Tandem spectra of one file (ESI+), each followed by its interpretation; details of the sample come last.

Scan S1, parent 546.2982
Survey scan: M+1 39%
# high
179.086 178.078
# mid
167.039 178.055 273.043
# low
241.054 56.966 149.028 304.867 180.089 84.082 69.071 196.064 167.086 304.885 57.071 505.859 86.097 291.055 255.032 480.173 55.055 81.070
Ion formula probably C32H45KNO4+. This ion alone may not settle the call. Elutes at 11.2 min. Energy setting: 55.
Annotated peaks: 69.071: C5H9+; 84.082: C5H10N+; 167.086: C13H11+; 178.078: C14H10+•; 179.086: C14H11+

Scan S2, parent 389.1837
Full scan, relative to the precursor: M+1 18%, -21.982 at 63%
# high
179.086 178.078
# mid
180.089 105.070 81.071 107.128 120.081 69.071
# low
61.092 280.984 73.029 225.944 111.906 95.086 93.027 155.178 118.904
Low-mass fragments fit 120.081 C8H10N+, 105.070 C8H9+, 95.086 C7H11+, 81.071 C6H9+, 73.029 C3H5O2+, 69.071 C5H9+. Formula: undetermined. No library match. Elutes at 11.2 min. Energy setting: 55.

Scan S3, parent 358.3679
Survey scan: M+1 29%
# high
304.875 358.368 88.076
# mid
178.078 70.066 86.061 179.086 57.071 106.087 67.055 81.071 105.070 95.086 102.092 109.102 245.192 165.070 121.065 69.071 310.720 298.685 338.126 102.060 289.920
The ion is C22H48NO2+. This scan alone may not settle the call. Elutes at 11.2 min. Energy setting: 55.
Annotated peaks: 57.071: C4H9+; 67.055: C5H7+; 69.071: C5H9+; 81.071: C6H9+; 95.086: C7H11+; 109.102: C8H13+; 358.368: precursor

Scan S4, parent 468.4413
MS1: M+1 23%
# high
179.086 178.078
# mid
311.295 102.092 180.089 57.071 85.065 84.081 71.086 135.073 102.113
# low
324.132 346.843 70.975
Ion formula probably C29H58NO3+. Elutes at 11.2 min. Energy setting: 55.

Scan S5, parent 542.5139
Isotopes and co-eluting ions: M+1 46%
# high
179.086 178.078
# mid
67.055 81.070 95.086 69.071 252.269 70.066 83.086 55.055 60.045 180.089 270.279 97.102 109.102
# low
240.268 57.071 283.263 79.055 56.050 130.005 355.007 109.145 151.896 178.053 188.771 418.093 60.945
The ion is C33H68NO4+. Class: Sphingolipids. Elutes at 11.3 min. Energy setting: 55.
Annotated peaks: 55.055: C4H7+; 56.050: C3H6N+; 57.071: C4H9+; 60.045: C2H6NO+; 67.055: C5H7+; 69.071: C5H9+; 70.066: C4H8N+; 79.055: C6H7+; 81.070: C6H9+; 83.086: C6H11+; 95.086: C7H11+; 97.102: C7H13+; 109.102: C8H13+; 252.269: C17H34N+

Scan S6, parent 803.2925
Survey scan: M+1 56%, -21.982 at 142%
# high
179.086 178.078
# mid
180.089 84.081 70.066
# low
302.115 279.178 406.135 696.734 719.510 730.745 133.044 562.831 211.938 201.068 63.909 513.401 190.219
Low-mass fragments fit 84.081 C5H10N+, 70.066 C4H8N+. Formula: undetermined. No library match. Elutes at 11.4 min. Energy setting: 55.

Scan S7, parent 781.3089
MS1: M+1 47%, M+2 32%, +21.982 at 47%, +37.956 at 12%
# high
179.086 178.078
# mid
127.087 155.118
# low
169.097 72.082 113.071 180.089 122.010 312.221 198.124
Low-mass fragments fit 127.087 C6H11N2O+, 113.071 C5H9N2O+, 72.082 C4H10N+. Formula: undetermined. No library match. Elutes at 11.4 min. Energy setting: 55.

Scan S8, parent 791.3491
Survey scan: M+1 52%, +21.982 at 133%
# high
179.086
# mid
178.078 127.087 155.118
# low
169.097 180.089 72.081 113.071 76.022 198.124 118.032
Low-mass fragments fit 127.087 C6H11N2O+, 113.071 C5H9N2O+, 72.081 C4H10N+. Formula: undetermined. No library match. Elutes at 11.4 min. Energy setting: 55.

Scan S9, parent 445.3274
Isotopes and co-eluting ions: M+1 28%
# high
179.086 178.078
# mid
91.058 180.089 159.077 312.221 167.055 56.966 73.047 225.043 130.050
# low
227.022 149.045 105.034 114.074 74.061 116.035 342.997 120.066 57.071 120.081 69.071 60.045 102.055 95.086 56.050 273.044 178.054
Low-mass fragments fit 159.077 C6H11N2O3+, 149.045 C5H9O5+, 130.050 C5H8NO3+, 120.081 C8H10N+, 120.066 C4H10NO3+, 116.035 C4H6NO3+, 74.061 C3H8NO+, 69.071 C5H9+. Formula: undetermined. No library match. Elutes at 11.4 min. Energy setting: 55.

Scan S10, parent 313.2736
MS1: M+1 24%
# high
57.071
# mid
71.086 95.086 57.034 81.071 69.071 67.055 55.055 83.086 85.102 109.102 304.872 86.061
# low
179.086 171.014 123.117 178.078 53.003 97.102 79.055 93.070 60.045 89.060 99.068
Probably MG 16:0, C19H38O4, as [M+H-H2O]+. Elutes at 11.4 min. Energy setting: 55.
Annotated peaks: 53.003: C3HO+; 55.055: C4H7+; 57.034: C3H5O+; 57.071: C4H9+; 67.055: C5H7+; 69.071: C5H9+; 71.086: C5H11+; 79.055: C6H7+; 81.071: C6H9+; 83.086: C6H11+; 85.102: C6H13+; 93.070: C7H9+; 95.086: C7H11+; 97.102: C7H13+; 109.102: C8H13+; 123.117: C9H15+

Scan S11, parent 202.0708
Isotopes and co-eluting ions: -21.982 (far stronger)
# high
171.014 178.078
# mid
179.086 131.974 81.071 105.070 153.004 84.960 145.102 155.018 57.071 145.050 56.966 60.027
Low-mass fragments fit 57.071 C4H9+. Formula: undetermined. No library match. Elutes at 11.4 min. Energy setting: 55.

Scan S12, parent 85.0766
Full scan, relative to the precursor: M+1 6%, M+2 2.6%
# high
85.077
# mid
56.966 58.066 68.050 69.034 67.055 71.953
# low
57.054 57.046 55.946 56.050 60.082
Ion formula probably C4H9N2+. Elutes at 11.4 min. Energy setting: 55.

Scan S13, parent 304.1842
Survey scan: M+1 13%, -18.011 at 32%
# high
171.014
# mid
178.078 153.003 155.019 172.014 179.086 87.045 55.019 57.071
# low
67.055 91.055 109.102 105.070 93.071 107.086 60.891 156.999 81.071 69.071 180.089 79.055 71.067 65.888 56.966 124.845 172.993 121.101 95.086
Low-mass fragments fit 109.102 C8H13+, 107.086 C8H11+, 105.070 C8H9+, 93.071 C7H9+, 91.055 C7H7+, 87.045 C4H7O2+, 81.071 C6H9+, 79.055 C6H7+, 69.071 C5H9+, 67.055 C5H7+. Formula: undetermined. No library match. Elutes at 11.5 min. Energy setting: 55.

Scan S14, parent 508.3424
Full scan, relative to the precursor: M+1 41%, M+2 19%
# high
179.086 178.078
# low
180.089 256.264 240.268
Ion formula probably C32H46NO4+. Class: Fluorenes. Elutes at 11.5 min. Energy setting: 55.
Annotated peaks: 178.078: C14H10+•; 179.086: C14H11+; 256.264: C16H34NO+

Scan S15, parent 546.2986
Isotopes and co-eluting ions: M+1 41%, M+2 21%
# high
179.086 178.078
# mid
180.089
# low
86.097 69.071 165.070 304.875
Ion formula probably C32H45KNO4+. This ion alone may not settle the call. Elutes at 11.5 min. Energy setting: 55.
Annotated peaks: 69.071: C5H9+; 86.097: C5H12N+; 178.078: C14H10+•; 179.086: C14H11+

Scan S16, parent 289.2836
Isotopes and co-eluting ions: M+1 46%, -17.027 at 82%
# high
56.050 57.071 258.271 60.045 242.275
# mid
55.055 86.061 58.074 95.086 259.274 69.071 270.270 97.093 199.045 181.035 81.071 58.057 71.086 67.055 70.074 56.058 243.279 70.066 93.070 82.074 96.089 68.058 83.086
Low-mass fragments fit 86.061 C4H8NO+, 83.086 C6H11+, 81.071 C6H9+, 71.086 C5H11+, 70.066 C4H8N+, 69.071 C5H9+, 67.055 C5H7+. Often a marker: 70.066 (proline immonium); isomers are possible. Formula: undetermined. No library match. Elutes at 11.5 min. Energy setting: 55.

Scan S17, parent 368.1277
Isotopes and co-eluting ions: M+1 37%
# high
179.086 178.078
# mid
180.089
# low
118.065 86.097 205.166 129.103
Ion formula probably C24H18NO3+. Elutes at 11.6 min. Energy setting: 55.
Annotated peaks: 118.065: C8H8N+; 178.078: C14H10+•; 179.086: C14H11+

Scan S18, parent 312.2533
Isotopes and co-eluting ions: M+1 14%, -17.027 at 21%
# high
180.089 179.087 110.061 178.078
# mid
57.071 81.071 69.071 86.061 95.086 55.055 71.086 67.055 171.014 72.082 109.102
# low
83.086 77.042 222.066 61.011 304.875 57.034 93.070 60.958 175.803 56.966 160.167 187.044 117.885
Ion formula probably C18H34NO3+. This spectrum alone may not be enough to confirm it. Elutes at 11.6 min. Energy setting: 55.
Annotated peaks: 55.055: C4H7+; 57.034: C3H5O+; 57.071: C4H9+; 67.055: C5H7+; 69.071: C5H9+; 71.086: C5H11+; 72.082: C4H10N+; 81.071: C6H9+; 83.086: C6H11+; 86.061: C4H8NO+; 93.070: C7H9+; 95.086: C7H11+; 109.102: C8H13+; 110.061: C6H8NO+

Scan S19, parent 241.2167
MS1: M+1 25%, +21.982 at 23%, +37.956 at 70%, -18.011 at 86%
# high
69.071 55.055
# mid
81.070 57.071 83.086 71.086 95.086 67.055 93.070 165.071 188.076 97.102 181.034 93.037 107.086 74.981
Ion C15H29O2+, likely [M+H]+ of C15H28O2; structure open. Elutes at 11.6 min. Energy setting: 55.
Annotated peaks: 55.055: C4H7+; 57.071: C4H9+; 67.055: C5H7+; 69.071: C5H9+; 71.086: C5H11+; 81.070: C6H9+; 83.086: C6H11+; 93.070: C7H9+; 95.086: C7H11+; 97.102: C7H13+; 107.086: C8H11+

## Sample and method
Sample origin: Bacteroides fragilis
Acquired on: Thermo Q-Exactive HF
Sample metadata: treatment: 13C-labelled inulin tracer; time: 24 h; strain: ATCC 25285; method: Fmoc-derivatization-LC-HRMS; material: microbial cells
Study: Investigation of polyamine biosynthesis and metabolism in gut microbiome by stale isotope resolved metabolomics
